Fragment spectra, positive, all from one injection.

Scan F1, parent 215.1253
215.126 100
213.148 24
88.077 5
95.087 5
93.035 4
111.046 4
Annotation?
Formula: undetermined. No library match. RT 11.3 min.

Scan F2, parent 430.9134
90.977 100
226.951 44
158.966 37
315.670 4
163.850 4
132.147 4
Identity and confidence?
Reads as inorganic or metal-containing ion. (p = 0.80). RT 11.3 min.

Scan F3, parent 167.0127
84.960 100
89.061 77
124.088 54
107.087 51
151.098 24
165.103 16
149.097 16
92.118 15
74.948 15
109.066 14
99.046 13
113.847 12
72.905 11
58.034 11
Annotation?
Reads as calcium adduct ion (CaC5H7N2O2+). This scan alone may not settle the call. (p = 0.87). RT 11.4 min.

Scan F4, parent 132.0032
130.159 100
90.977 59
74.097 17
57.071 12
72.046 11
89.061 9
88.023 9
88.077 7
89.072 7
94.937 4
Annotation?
Formula: undetermined. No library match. RT 11.4 min.

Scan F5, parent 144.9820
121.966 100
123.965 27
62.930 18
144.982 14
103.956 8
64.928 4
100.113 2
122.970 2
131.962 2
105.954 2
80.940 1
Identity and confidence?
Reads as inorganic or metal-containing ion. (p = 0.80). RT 11.4 min.

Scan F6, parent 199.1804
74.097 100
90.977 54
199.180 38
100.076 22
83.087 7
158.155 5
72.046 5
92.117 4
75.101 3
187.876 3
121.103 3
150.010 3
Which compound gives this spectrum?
Tentative composition C11H23N2O+. (p = 0.61). RT 11.4 min.
Structure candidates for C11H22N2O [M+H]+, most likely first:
  0.49 3-cyclohexyl-1,1-diethylurea, CCN(CC)C(=O)NC1CCCCC1
  0.51 something else
Peak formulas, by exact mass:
  m/z 72.046 C3H6NO+
  m/z 74.097 C4H12N+
  m/z 83.087 C6H11+
  m/z 100.076 C5H10NO+ loss of C6H13N
  m/z 158.155 C9H20NO+ loss of C2H3N
  m/z 199.180 precursor

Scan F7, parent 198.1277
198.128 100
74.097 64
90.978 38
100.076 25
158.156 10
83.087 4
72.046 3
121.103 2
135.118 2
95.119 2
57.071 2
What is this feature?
Fragments with one fitting formula: 83.087 C6H11+, 74.097 C4H12N+. Formula: undetermined. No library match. RT 11.4 min.

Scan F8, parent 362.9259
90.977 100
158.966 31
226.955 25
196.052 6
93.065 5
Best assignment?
Reads as inorganic or metal-containing ion. (p = 0.80). RT 11.4 min.

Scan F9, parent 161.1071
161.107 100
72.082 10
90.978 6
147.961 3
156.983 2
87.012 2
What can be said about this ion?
Tentative composition C10H13N2+. This scan alone may not settle the call. (p = 0.89). RT 11.4 min.
Peak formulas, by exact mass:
  m/z 72.082 C4H10N+ loss of C6H3N
  m/z 161.107 precursor

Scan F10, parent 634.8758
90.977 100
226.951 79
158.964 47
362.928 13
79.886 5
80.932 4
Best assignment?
Reads as inorganic or metal-containing ion. (p = 0.80). RT 11.4 min.

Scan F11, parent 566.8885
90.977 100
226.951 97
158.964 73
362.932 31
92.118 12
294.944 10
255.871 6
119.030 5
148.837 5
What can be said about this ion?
Reads as inorganic or metal-containing ion. (p = 0.80). RT 11.4 min.

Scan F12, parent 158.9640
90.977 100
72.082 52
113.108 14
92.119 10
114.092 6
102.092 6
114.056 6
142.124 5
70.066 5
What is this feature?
Formula: undetermined. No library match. RT 11.5 min.

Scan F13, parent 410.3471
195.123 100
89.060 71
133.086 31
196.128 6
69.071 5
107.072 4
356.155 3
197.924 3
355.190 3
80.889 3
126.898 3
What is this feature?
Likely formula C21H44O6 ([M+NH4]+, ion C21H48NO6+). (p = 0.83). RT 11.5 min.
Peak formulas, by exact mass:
  m/z 69.071 C5H9+
  m/z 195.123 C8H19O5+

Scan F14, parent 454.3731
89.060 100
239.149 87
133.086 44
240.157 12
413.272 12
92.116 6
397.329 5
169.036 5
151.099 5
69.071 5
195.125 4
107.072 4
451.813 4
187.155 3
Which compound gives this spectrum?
[M+NH4]+ of C23H48O7; a weak lead is CCCCCCCCCCCOCCOCCOCCOCCOCCOCCO or something close to it. (p = 0.52). RT 11.5 min.
Peak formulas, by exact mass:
  m/z 69.071 C5H9+
  m/z 89.060 C4H9O2+
  m/z 133.086 C6H13O3+
  m/z 151.099 C6H15O4+
  m/z 169.036 C4H9O7+
  m/z 239.149 C10H23O6+

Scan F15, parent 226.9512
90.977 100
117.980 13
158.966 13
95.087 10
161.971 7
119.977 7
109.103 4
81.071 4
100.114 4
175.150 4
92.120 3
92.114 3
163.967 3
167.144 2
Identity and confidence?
Reads as salt cluster ion (C3HO4F3Na3+). This scan alone may not settle the call. (p = 0.91). RT 11.5 min.

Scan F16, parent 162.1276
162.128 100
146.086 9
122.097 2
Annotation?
Tentative composition C11H16N+. This scan alone may not settle the call. RT 11.5 min.

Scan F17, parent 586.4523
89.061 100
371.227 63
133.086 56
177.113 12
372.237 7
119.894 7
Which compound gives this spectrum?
Likely formula C29H60O10 ([M+NH4]+, ion C29H64NO10+). (p = 0.81). RT 11.5 min.
Peak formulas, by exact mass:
  m/z 89.061 C4H9O2+
  m/z 133.086 C6H13O3+
  m/z 177.113 C8H17O4+
  m/z 371.227 C16H35O9+

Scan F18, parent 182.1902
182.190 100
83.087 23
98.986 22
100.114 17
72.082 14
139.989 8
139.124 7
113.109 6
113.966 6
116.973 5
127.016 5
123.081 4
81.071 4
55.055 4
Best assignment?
The ion is C12H24N+. RT 11.5 min.

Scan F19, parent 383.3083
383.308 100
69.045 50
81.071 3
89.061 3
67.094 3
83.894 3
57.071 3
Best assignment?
Fragments with one fitting formula: 89.061 C4H9O2+, 81.071 C6H9+, 69.045 C3H5N2+, 57.071 C4H9+. Ranked ion formulas (unconfirmed): C22H43N2OS+ (67% of fragment height); C25H39N2O+ (67% of fragment height). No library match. RT 11.5 min.

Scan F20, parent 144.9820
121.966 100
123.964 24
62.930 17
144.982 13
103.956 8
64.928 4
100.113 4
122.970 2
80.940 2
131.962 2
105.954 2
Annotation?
Reads as inorganic or metal-containing ion. (p = 0.80). RT 11.5 min.

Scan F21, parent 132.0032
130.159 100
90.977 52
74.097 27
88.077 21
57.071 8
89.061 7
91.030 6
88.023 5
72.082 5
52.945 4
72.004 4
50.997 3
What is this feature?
Formula: undetermined. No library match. RT 11.5 min.

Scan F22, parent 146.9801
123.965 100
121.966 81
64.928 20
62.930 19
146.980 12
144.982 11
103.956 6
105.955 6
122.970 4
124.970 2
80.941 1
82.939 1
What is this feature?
Reads as inorganic or metal-containing ion. (p = 0.80). RT 11.6 min.

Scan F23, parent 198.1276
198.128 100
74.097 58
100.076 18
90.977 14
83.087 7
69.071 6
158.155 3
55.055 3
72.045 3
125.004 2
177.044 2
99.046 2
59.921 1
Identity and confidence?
Fragments with one fitting formula: 83.087 C6H11+, 74.097 C4H12N+, 69.071 C5H9+, 55.055 C4H7+. Formula: undetermined. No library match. RT 11.6 min.

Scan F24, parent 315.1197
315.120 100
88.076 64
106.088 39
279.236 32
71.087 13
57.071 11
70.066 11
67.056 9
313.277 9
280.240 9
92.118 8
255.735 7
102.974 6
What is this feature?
Fragments with one fitting formula: 106.088 C4H12NO2+, 88.076 C4H10NO+, 71.087 C5H11+, 70.066 C4H8N+, 67.056 C5H7+, 57.071 C4H9+. Formula: undetermined. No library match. RT 11.6 min.

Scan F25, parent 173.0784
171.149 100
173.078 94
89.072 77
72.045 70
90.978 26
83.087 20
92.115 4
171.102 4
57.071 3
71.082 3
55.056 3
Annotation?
Tentative composition C6H14NaO4+. Another ion of the same compound would help confirm this. Some main peaks are unassigned, so the spectrum may be mixed. RT 11.6 min.

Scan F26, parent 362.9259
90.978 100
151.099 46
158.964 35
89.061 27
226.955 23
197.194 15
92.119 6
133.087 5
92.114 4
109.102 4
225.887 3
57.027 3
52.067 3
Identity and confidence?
Reads as salt cluster ion (C5H5O10Na6+). This scan alone may not settle the call. (p = 0.92). RT 11.6 min.

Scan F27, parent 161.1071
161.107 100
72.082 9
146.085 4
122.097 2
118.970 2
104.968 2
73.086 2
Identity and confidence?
Tentative composition C10H13N2+. (p = 0.87). RT 11.6 min.
Peak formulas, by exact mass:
  m/z 72.082 C4H10N+ loss of C6H3N
  m/z 122.097 C8H12N+ loss of C2HN
  m/z 161.107 precursor

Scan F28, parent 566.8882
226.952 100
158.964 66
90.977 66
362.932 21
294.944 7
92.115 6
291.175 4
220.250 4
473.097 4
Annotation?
Reads as inorganic or metal-containing ion. (p = 0.80). RT 11.6 min.

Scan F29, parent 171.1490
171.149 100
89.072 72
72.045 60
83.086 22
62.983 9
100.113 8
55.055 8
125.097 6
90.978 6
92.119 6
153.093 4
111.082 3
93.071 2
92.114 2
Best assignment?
[M+H]+ of C9H18N2O, probably 3-Cyclohexyl-1,1-dimethylurea, CN(C)C(=O)NC1CCCCC1. (p = 0.71). RT 11.7 min.
Structure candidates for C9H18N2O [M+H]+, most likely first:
  0.71 3-Cyclohexyl-1,1-dimethylurea, CN(C)C(=O)NC1CCCCC1
  0.29 something else
Peak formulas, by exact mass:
  m/z 55.055 C4H7+
  m/z 72.045 C3H6NO+ loss of C6H13N
  m/z 83.086 C6H11+ from *C1CCCCC1
  m/z 89.072 C3H9N2O+ loss of C6H10
  m/z 100.113 C6H14N+ from *NC1CCCCC1
  m/z 111.082 C7H11O+ loss of C2H8N2
  m/z 125.097 C8H13O+ loss of CH6N2
  m/z 171.149 precursor

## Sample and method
Source given for the study: Law enforcement seizures, Powder
Preparation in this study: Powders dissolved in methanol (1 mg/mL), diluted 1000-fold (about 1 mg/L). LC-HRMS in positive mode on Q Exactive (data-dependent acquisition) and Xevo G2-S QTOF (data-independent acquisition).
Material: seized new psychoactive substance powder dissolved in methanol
Extract: methanol
Title: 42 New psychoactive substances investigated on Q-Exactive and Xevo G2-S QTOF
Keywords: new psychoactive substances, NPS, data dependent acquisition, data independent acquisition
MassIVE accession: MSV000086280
